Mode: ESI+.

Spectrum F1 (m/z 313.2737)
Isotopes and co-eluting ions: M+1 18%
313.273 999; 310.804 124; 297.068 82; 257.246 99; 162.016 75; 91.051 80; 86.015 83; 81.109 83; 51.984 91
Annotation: Best ion formula, uncertain: C19H37O3+. A better scan would help confirm this. RT = 257 s Energy setting: 23.

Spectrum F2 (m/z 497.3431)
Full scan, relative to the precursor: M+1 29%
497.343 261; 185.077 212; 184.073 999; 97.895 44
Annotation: Best ion formula, uncertain: C24H51NO7P+. What was isolated is the M+1 isotope of that ion. RT = 256 s Energy setting: 23.

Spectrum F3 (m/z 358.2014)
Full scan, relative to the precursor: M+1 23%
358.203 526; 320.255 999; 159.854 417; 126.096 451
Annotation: Best ion formula, uncertain: C21H28NO4+. A better scan would help confirm this. RT = 255 s Energy setting: 23.

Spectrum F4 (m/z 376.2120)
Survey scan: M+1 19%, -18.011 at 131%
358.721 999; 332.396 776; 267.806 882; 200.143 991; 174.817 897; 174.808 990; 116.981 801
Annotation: Best ion formula, uncertain: C21H30NO5+. This ion alone may not settle the call. Some main peaks are unassigned, so the spectrum may be mixed. RT = 253 s Energy setting: 23.

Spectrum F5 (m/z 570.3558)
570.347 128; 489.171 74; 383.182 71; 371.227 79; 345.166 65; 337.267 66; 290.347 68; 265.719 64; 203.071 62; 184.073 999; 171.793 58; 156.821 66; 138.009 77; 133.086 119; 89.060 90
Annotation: C30H53NO7P+; most likely C30H52NO7P as [M+H]+. No structure assigned. Likely class: Glycerophospholipids. A better scan would help confirm this. The spectrum may be mixed. RT = 257 s Energy setting: 23.
Annotated peaks: 184.073: C5H15NO4P+; 203.071: C12H11O3+

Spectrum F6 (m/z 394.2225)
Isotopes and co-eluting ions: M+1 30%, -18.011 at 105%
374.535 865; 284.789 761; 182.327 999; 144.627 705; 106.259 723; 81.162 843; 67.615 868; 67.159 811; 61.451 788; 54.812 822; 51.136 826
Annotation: Best ion formula, uncertain: C21H32NO6+. This ion alone may not settle the call. Some main peaks are unassigned, so the spectrum may be mixed. RT = 253 s Energy setting: 23.

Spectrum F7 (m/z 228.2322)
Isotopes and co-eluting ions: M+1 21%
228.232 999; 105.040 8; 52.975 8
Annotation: Ion formula C14H30NO+; adduct and structure open. A better scan would help confirm this. RT = 252 s Energy setting: 23.

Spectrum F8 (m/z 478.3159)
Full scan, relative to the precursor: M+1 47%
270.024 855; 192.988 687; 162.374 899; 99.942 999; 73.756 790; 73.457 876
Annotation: Best ion formula, uncertain: C27H44NO6+. A better scan would help confirm this. Some main peaks are unassigned, so the spectrum may be mixed. RT = 251 s Energy setting: 23.

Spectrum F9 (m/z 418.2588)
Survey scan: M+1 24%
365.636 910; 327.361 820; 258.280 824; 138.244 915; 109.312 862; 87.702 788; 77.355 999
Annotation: Best ion formula, uncertain: C24H36NO5+. A better scan would help confirm this. Some main peaks are unassigned, so the spectrum may be mixed. RT = 254 s Energy setting: 23.

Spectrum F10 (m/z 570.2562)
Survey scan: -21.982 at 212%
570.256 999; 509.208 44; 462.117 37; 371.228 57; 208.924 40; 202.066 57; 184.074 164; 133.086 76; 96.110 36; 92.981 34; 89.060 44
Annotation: Unknown. RT = 251 s Energy setting: 23.

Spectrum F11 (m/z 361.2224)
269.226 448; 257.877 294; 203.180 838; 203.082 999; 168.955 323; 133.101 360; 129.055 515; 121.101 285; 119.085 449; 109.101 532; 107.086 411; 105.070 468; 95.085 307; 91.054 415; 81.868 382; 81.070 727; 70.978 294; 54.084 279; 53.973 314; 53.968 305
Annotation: Ion formula C18H33O7+; adduct and structure open. Likely class: Carboxylic acids and derivatives. A better scan would help confirm this. The spectrum may be mixed. RT = 258 s Energy setting: 23.
Annotated peaks: 81.070: C6H9+; 91.054: C7H7+; 95.085: C7H11+; 105.070: C8H9+; 107.086: C8H11+; 109.101: C8H13+; 119.085: C9H11+; 121.101: C9H13+; 129.055: C6H9O3+; 133.101: C10H13+; 203.180: C15H23+

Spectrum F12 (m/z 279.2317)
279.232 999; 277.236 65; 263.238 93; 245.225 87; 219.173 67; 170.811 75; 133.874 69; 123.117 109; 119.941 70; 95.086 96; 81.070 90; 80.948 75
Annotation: Best ion formula, uncertain: C18H31O2+. The spectrum may be mixed. RT = 252 s Energy setting: 23.

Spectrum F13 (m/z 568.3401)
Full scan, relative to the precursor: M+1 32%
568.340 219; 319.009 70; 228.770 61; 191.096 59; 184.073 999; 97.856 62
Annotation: Tentatively the lipid LPC 22:6 (C30H50NO7P, [M+H]+). RT = 252 s Energy setting: 23.
Annotated peaks: 184.073: C5H15NO4P+; 568.340: C30H51NO7P+ (precursor)

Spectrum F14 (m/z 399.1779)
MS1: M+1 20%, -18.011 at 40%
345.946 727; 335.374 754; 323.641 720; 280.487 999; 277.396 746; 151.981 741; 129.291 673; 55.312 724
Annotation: Best ion formula, uncertain: C21H28NaO6+. A better scan would help confirm this. Some main peaks are unassigned, so the spectrum may be mixed. RT = 252 s Energy setting: 23.

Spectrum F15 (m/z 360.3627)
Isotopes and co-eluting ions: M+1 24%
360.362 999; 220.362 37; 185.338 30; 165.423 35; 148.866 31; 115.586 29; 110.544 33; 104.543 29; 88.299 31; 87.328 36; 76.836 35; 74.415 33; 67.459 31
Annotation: Best ion formula, uncertain: C25H46N+. A better scan would help confirm this. RT = 252 s Energy setting: 23.

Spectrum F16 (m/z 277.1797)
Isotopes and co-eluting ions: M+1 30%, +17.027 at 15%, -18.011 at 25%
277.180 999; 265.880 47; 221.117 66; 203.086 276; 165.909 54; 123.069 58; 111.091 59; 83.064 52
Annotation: Best ion formula, uncertain: C17H25O3+. A better scan would help confirm this. RT = 250 s Energy setting: 23.

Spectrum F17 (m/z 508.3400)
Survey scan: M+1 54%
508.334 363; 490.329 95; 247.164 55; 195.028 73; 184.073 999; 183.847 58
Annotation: Probably LPC 17:1, C25H50NO7P, as [M+H]+. RT = 257 s Energy setting: 23.
Annotated peaks: 184.073: C5H15NO4P+; 490.329: C25H49NO6P+; 508.334: C25H51NO7P+ (precursor)

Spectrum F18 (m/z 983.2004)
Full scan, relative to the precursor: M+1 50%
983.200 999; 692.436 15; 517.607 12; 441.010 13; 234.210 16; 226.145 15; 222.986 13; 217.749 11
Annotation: Best ion formula, uncertain: C50H40NaO20+. This ion alone may not settle the call. RT = 252 s Energy setting: 23.

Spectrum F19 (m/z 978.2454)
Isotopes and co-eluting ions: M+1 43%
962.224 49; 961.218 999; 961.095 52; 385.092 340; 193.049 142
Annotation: Likely O=C1OCCOC(=O)c2ccc(cc2)C(=O)OCCOC(=O)c2ccc(cc2)C(=O)OCCOC(=O)c2ccc(cc2)C(=O)OCCOC(=O)c2ccc(cc2)C(=O)OCCOC(=O)c2ccc1cc2 (C50H40O20, [M+NH4]+). RT = 254 s Energy setting: 23.
Chance of each structure for C50H40O20 [M+NH4]+: O=C1OCCOC(=O)c2ccc(cc2)C(=O)OCCOC(=O)c2ccc(cc2)C(=O)OCCOC(=O)c2ccc(cc2)C(=O)OCCOC(=O)c2ccc(cc2)C(=O)OCCOC(=O)c2ccc1cc2, p=0.79; something else, p=0.21
Annotated peaks: 193.049: C10H9O4+; 385.092: C20H17O8+; 961.218: C50H41O20+

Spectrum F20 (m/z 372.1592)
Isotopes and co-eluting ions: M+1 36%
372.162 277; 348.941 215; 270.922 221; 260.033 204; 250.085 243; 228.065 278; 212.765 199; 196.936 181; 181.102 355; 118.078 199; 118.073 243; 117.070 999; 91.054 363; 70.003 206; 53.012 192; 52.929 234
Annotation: Best ion formula, uncertain: C24H22NO3+. A better scan would help confirm this. RT = 257 s Energy setting: 23.
Annotated peaks: 91.054: C7H7+; 117.070: C9H9+; 118.078: C9H10+•; 181.102: C14H13+; 228.065: C13H10NO3+; 250.085: C16H12NO2+; 372.162: C24H22NO3+ (precursor)

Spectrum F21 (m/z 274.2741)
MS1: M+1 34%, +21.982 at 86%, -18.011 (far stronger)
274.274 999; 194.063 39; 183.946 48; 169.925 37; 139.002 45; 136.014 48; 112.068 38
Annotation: Best ion formula, uncertain: C16H36NO2+. RT = 253 s Energy setting: 23.

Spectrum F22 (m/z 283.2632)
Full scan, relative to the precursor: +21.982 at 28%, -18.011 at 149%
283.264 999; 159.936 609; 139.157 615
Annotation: Best ion formula, uncertain: C18H35O2+. This ion alone may not settle the call. RT = 259 s Energy setting: 23.

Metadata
Organism or sample type: Homo sapiens
MS platform: Thermo Orbitrap Exploris 240
Material: cultured fibroblast cells
Time: 48 hours post infection
Strain: HFF-hTERT fibroblasts
Treatment: HCMV infection (TB40/E-GFP)
Run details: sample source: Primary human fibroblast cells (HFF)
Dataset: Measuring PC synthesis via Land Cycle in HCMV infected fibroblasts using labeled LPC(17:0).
